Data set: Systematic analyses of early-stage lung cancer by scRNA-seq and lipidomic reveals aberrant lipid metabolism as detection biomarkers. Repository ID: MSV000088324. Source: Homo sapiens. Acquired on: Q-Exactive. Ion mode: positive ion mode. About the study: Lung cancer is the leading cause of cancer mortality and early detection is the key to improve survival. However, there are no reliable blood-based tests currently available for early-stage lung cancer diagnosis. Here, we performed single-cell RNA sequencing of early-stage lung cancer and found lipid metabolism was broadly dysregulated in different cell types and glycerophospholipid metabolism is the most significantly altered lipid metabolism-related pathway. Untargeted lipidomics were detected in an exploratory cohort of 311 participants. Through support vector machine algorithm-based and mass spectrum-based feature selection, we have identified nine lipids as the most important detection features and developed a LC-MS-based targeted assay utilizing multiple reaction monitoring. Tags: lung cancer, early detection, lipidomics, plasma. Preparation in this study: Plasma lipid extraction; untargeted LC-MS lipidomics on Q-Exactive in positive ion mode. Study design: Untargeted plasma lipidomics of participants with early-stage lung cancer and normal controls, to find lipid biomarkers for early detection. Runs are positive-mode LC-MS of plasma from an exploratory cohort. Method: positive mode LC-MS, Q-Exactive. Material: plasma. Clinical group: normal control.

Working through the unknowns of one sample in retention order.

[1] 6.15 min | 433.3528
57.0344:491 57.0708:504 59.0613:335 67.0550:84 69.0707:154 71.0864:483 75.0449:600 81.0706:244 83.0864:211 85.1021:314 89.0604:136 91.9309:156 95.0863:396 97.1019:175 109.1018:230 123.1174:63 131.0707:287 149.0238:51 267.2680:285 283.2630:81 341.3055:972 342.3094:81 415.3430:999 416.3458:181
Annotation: [M+H]+ of C24H48O6; a weak lead is 3-(2,3-Dihydroxypropoxy)-2-hydroxypropyl stearate, CCCCCCCCCCCCCCCCCC(=O)OCC(O)COCC(O)CO or something close to it. Class: Glycerolipids. Confidence 0.57.
Candidates for C24H48O6 [M+H]+, with the chance of each: 57% 3-(2,3-Dihydroxypropoxy)-2-hydroxypropyl stearate, CCCCCCCCCCCCCCCCCC(=O)OCC(O)COCC(O)CO; 7% [2-(2,3-dihydroxypropoxy)-3-hydroxypropyl] octadecanoate, CCCCCCCCCCCCCCCCCC(=O)OCC(CO)OCC(O)CO; 6% CCCCCCCCCCCCCCCCCC(=O)OC(CO)COCC(O)CO; 3% CC(C)CCCCCCCCCCCCCCC(=O)OCC(O)COCC(O)CO; 27% other
Assigned peaks: 415.3430 = C24H47O5+ (loss of H2O); 341.3055 = C21H41O3+ (loss of C3H8O3); 283.2630 = C18H35O2+ (loss of C6H14O4); 267.2680 = C18H35O+ (loss of C6H14O5); 131.0707 = C6H11O3+; 123.1174 = C9H15+; 109.1018 = C8H13+; 97.1019 = C7H13+; 95.0863 = C7H11+; 85.1021 = C6H13+; 83.0864 = C6H11+; 81.0706 = C6H9+; 75.0449 = C3H7O2+; 71.0864 = C5H11+; 69.0707 = C5H9+; 67.0550 = C5H7+; 57.0708 = C4H9+; 57.0344 = C3H5O+

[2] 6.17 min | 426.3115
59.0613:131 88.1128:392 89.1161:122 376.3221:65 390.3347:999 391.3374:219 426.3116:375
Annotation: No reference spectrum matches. Formula: undetermined. Mass differences fit HCl to 390.3347. Small ions: 88.1128 C5H14N+, 59.0613 C2H7N2+.

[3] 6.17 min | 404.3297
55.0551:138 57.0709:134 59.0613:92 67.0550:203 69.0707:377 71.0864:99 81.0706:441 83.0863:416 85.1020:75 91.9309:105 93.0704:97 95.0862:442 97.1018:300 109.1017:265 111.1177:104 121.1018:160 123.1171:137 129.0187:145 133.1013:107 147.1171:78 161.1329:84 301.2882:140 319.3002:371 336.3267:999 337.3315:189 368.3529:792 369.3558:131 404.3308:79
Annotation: Tentative composition C23H47ClNO2+. Confidence 0.52.
Assigned peaks: 404.3308 = C23H47ClNO2+ precursor; 368.3529 = C23H46NO2+ (loss of HCl); 336.3267 = C22H42NO+ (loss of CH5ClO); 161.1329 = C12H17+; 147.1171 = C11H15+; 133.1013 = C10H13+; 123.1171 = C9H15+; 121.1018 = C9H13+; 111.1177 = C8H15+; 109.1017 = C8H13+; 97.1018 = C7H13+; 95.0862 = C7H11+; 93.0704 = C7H9+; 85.1020 = C6H13+; 83.0863 = C6H11+; 81.0706 = C6H9+; 71.0864 = C5H11+; 69.0707 = C5H9+; 67.0550 = C5H7+; 57.0709 = C4H9+; 55.0551 = C4H7+

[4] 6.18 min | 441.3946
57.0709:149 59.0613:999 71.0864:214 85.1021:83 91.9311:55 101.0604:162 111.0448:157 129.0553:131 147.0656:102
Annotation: Ion C27H53O4+, likely [M+H]+ of C27H52O4; structure open. Much of the strong signal is not assigned to this ion.

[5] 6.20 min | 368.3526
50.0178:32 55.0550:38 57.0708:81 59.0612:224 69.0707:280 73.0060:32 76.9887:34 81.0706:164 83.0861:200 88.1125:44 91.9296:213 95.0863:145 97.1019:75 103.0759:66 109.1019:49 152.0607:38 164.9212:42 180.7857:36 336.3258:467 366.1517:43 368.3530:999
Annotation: Ion C23H46NO2+, likely [M+H]+ of C23H45NO2; structure open. A better scan would help confirm this. Confidence 0.86.
Assigned peaks: 368.3530 = C23H46NO2+ precursor; 336.3258 = C22H42NO+ (loss of CH4O); 109.1019 = C8H13+; 103.0759 = C5H11O2+; 97.1019 = C7H13+; 95.0863 = C7H11+; 88.1125 = C5H14N+; 83.0861 = C6H11+; 81.0706 = C6H9+; 69.0707 = C5H9+; 57.0708 = C4H9+; 55.0550 = C4H7+

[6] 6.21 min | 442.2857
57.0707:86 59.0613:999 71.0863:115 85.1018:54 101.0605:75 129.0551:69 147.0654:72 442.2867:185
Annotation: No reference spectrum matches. Formula: undetermined. Small ions: 85.1018 C6H13+, 71.0863 C5H11+, 59.0613 C2H7N2+, 57.0707 C4H9+.

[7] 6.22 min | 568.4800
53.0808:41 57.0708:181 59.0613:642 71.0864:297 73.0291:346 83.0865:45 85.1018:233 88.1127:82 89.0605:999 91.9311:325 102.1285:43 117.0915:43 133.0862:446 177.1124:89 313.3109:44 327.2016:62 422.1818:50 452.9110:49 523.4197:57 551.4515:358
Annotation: [M+NH4]+ of C30H62O8; a weak lead is CCCCCCCCCCCCCCCCOCCOCCOCCOCCOCCOCCOCCO or something close to it. Confidence 0.60.
Candidates for C30H62O8 [M+NH4]+, with the chance of each: 60% CCCCCCCCCCCCCCCCOCCOCCOCCOCCOCCOCCOCCO; 40% other
Assigned peaks: 551.4515 = C30H63O8+ (loss of NH3); 523.4197 = C28H59O8+ (loss of C2H7N); 327.2016 = C14H31O8+; 117.0915 = C6H13O2+; 85.1018 = C6H13+; 83.0865 = C6H11+; 73.0291 = C3H5O2+; 71.0864 = C5H11+; 57.0708 = C4H9+

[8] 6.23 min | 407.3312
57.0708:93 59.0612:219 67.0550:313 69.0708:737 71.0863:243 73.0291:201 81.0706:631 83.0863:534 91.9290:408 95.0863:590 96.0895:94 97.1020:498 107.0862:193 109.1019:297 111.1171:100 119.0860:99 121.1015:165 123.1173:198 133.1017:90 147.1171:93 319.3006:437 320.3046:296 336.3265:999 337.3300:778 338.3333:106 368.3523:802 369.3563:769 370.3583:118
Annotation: Tentative composition C29H43O+. Possibly formed in the source. Confidence 0.85.
Assigned peaks: 319.3006 = C22H39O+ (loss of C7H4); 147.1171 = C11H15+; 133.1017 = C10H13+; 123.1173 = C9H15+; 121.1015 = C9H13+; 119.0860 = C9H11+; 111.1171 = C8H15+; 109.1019 = C8H13+; 107.0862 = C8H11+; 97.1020 = C7H13+; 95.0863 = C7H11+; 83.0863 = C6H11+; 81.0706 = C6H9+; 71.0863 = C5H11+; 69.0708 = C5H9+; 67.0550 = C5H7+; 57.0708 = C4H9+

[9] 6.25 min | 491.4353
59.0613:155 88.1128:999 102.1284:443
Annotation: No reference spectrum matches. Tentative formulas, best first: C34H55N2+ (score 0.80, explains 87%). Under C34H55N2+: assigned ions: 102.1284 C6H16N+, 88.1128 C5H14N+, 59.0613 C2H7N2+.

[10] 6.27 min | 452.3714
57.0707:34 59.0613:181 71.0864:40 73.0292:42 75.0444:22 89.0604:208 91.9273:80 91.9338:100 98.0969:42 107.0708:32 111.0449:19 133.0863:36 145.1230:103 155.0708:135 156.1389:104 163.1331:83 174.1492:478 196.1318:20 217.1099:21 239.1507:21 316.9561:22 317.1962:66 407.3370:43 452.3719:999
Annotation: Ion C25H51NNaO4+, likely [M+Na]+ of C25H51NO4; structure open. Class: Fatty Acyls. This ion alone may not settle the call. Confidence 0.88.
Assigned peaks: 452.3719 = C25H51NNaO4+ precursor; 196.1318 = C9H19NNaO2+; 174.1492 = C9H20NO2+; 163.1331 = C8H19O3+; 156.1389 = C9H18NO+; 155.0708 = C8H11O3+; 145.1230 = C8H17O2+; 111.0449 = C6H7O2+; 107.0708 = C4H11O3+; 98.0969 = C6H12N+; 75.0444 = C3H7O2+; 73.0292 = C3H5O2+; 71.0864 = C5H11+; 57.0707 = C4H9+

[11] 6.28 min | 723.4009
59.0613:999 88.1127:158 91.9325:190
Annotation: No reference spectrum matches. Formula: undetermined. Small ions: 88.1127 C5H14N+, 59.0613 C2H7N2+.

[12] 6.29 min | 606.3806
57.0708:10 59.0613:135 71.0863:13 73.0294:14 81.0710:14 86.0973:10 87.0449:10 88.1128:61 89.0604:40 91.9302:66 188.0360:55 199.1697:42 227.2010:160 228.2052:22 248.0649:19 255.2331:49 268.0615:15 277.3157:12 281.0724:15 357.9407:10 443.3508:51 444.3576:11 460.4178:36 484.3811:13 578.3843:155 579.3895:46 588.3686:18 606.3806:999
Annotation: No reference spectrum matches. Formula: undetermined. Small ions: 89.0604 C4H9O2+, 88.1128 C5H14N+, 87.0449 C4H7O2+, 86.0973 C5H12N+, 81.0710 C6H9+, 73.0294 C3H5O2+, 71.0863 C5H11+, 59.0613 C2H7N2+, 57.0708 C4H9+. Often a marker: 89.0604 (polyethylene glycol unit); isomers are possible.

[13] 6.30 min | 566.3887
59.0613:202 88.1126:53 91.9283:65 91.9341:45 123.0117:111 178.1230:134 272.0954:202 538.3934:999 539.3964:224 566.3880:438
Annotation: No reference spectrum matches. Formula: undetermined. Small ions: 88.1126 C5H14N+, 59.0613 C2H7N2+.

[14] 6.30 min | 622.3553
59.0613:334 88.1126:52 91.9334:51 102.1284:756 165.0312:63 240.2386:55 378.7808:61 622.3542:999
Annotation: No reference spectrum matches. Formula: undetermined. Small ions: 102.1284 C6H16N+, 88.1126 C5H14N+, 59.0613 C2H7N2+.

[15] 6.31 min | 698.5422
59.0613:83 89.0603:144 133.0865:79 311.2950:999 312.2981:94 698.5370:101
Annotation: [M+NH4]+ of C36H72O11; probably CCCCCCCCCCCCCCCCCC(=O)OCCOCCOCCOCCOCCOCCOCCOCCOCCO or a near isomer. Class: Fatty Acyls. Confidence 0.73.
Candidates for C36H72O11 [M+NH4]+, with the chance of each: 73% CCCCCCCCCCCCCCCCCC(=O)OCCOCCOCCOCCOCCOCCOCCOCCOCCO; 27% other
Assigned peaks: 698.5370 = C36H76NO11+ precursor; 311.2950 = C20H39O2+; 133.0865 = C6H13O3+; 89.0603 = C4H9O2+

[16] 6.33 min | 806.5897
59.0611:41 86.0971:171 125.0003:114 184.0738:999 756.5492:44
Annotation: Tentatively the lipid PC 35:1;O2 (C43H84NO10P, [M+H]+). Confidence 0.57.
Assigned peaks: 184.0738 = C5H15NO4P+; 125.0003 = C2H6O4P+; 86.0971 = C5H12N+

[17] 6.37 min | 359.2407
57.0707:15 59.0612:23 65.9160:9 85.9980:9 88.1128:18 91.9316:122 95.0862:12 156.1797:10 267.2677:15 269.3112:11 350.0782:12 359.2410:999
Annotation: Composition C17H36NaO6+; not identified further. This ion alone may not settle the call.

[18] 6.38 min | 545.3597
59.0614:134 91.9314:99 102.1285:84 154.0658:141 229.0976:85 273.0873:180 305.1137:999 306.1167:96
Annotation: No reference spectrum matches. Formula: undetermined. Small ions: 102.1285 C6H16N+, 59.0614 C2H7N2+.

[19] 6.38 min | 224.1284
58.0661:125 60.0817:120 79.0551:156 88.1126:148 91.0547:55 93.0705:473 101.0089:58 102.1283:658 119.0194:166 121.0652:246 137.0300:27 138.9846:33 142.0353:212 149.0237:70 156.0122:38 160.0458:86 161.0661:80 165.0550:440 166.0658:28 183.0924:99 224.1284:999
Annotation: Composition C12H18NO3+; not identified further. Confidence 1.00.
Assigned peaks: 224.1284 = C12H18NO3+ precursor; 165.0550 = C9H9O3+ (loss of C3H9N); 121.0652 = C8H9O+ (loss of C4H9NO2); 93.0705 = C7H9+ (loss of C5H9NO3); 91.0547 = C7H7+ (loss of C5H11NO3); 88.1126 = C5H14N+ (loss of C7H4O3); 79.0551 = C6H7+ (loss of C6H11NO3); 60.0817 = C3H10N+ (loss of C9H8O3); 58.0661 = C3H8N+ (loss of C9H10O3)
